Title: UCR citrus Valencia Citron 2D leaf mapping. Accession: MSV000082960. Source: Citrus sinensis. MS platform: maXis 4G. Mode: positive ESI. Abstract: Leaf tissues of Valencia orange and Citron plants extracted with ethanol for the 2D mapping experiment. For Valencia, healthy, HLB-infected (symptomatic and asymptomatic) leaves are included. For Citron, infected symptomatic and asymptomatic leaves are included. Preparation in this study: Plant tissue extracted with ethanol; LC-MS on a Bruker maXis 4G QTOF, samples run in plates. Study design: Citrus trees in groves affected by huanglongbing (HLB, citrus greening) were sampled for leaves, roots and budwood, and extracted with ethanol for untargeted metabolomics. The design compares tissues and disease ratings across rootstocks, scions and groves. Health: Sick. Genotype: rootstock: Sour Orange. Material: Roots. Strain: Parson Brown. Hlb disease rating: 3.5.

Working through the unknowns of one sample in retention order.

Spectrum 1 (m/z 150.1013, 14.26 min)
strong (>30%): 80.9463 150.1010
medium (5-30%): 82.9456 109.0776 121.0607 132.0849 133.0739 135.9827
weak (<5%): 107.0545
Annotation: Mass differences fit NH3 to 133.0739. C8H12N3+; most likely C8H11N3 as [M+H]+. No structure assigned.

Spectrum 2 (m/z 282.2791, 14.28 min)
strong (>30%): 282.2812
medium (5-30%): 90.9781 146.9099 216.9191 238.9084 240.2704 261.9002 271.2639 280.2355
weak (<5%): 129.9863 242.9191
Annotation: C18H36NO+; most likely C18H35NO as [M+H]+. No structure assigned.

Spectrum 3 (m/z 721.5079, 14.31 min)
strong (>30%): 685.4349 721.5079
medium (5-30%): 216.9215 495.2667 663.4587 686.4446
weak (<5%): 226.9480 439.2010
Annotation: Best ion formula, uncertain: C44H70N2O4P+. Another ion of the same compound would help confirm this. Much of the strong signal is not assigned to this ion.

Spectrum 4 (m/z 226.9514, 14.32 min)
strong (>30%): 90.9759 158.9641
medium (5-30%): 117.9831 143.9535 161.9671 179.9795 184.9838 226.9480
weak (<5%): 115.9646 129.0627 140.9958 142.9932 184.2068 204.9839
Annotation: Likely inorganic or metal-containing ion.

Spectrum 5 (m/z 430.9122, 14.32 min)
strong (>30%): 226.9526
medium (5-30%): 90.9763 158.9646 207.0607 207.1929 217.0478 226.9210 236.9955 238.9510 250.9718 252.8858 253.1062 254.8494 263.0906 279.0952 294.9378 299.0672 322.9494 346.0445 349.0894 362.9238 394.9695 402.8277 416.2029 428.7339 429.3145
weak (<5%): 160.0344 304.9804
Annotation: Likely inorganic or metal-containing ion. This scan alone may not settle the call.

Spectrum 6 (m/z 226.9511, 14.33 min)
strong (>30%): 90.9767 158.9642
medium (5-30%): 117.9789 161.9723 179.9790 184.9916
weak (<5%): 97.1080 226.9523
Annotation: Likely inorganic or metal-containing ion.

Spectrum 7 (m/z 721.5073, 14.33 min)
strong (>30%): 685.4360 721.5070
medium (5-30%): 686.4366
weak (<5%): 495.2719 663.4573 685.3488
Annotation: Best ion formula, uncertain: C44H70N2O4P+. Another ion of the same compound would help confirm this. Much of the strong signal is not assigned to this ion.

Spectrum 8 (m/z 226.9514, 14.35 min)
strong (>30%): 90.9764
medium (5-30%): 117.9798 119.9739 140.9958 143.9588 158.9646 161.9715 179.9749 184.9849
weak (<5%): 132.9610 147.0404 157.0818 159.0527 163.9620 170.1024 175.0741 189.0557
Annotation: Likely inorganic or metal-containing ion.

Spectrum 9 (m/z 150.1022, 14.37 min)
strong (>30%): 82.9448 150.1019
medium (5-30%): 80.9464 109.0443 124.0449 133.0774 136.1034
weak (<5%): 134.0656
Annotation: Best ion formula, uncertain: C8H12N3+. This scan alone may not settle the call.

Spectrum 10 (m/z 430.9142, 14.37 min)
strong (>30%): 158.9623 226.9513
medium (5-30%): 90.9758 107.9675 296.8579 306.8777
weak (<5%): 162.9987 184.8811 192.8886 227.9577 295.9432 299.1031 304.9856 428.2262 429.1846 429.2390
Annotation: Likely inorganic or metal-containing ion.

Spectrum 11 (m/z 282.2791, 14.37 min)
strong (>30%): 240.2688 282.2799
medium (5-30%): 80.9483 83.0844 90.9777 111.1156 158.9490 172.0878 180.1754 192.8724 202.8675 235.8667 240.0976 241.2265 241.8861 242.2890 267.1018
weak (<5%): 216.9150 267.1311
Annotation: Mass differences fit C2H2O to 240.2688. Ion formula C18H36NO+; adduct and structure open. Possibly formed in the source.

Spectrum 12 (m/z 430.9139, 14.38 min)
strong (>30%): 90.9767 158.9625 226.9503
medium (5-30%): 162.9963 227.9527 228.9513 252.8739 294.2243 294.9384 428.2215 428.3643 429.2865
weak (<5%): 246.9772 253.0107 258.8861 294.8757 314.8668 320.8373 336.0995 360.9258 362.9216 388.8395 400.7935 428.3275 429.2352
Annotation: Likely inorganic or metal-containing ion.

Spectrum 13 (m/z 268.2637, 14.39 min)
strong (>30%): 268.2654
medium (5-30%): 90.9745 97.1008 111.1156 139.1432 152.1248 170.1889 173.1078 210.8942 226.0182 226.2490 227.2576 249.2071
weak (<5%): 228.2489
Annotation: Assigned ions: 170.1889 C11H24N+, 111.1156 C8H15+, 97.1008 C7H13+. Best ion formula, uncertain: C17H34NO+.

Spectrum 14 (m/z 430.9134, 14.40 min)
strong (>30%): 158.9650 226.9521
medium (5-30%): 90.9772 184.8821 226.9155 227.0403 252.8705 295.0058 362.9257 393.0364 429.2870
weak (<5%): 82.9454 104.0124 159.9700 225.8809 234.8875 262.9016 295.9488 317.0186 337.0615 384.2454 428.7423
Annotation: Likely inorganic or metal-containing ion.

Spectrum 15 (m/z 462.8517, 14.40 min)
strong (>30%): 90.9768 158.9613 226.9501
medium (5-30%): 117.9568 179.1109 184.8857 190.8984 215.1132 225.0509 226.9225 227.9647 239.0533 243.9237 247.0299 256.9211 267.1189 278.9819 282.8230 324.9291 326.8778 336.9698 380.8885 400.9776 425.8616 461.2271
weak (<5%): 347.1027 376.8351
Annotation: Likely inorganic or metal-containing ion.

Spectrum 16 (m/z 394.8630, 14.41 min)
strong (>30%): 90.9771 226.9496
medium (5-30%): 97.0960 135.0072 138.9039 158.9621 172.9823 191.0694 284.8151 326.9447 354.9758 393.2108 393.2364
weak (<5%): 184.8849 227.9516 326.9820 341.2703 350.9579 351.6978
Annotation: Likely inorganic or metal-containing ion.

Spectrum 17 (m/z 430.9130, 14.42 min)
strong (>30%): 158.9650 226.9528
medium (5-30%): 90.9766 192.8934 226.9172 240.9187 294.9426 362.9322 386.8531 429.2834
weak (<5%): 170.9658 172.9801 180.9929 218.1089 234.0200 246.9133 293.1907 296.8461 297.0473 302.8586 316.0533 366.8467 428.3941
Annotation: Likely inorganic or metal-containing ion.

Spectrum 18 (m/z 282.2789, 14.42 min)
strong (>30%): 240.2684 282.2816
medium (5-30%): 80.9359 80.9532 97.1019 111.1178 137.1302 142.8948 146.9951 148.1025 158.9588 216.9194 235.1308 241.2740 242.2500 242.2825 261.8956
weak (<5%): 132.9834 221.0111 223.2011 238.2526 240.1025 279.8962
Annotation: Mass differences fit C2H2O to 240.2684. C18H36NO+; most likely C18H35NO as [M+H]+. No structure assigned.

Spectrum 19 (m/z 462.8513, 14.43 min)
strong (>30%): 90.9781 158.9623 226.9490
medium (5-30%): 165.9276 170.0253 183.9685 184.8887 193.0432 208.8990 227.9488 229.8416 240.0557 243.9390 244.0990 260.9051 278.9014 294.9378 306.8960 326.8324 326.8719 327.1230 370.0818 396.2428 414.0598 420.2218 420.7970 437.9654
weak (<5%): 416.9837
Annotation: Likely inorganic or metal-containing ion.
